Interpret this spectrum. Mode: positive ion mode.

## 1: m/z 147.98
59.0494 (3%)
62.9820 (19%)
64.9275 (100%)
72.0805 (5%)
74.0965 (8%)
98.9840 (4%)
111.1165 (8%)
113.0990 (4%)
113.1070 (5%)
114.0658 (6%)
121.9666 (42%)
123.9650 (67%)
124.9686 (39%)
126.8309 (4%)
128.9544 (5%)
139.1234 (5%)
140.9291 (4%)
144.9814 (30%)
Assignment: Reads as inorganic or metal-containing ion. (p = 0.80). tR 1.3 min.

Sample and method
Source: Homo sapiens
Acquired on: Q Exactive
Study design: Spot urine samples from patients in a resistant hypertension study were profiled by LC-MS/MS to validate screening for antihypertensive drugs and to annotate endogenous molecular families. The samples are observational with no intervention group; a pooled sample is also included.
Method: pHILIC, Q Exactive, positive mode MS/MS
Extract: chloroform/methanol/water (1:3:1)
Material: urine
Smoking: NonSmoker
Clinical group: resistant hypertension patients
Data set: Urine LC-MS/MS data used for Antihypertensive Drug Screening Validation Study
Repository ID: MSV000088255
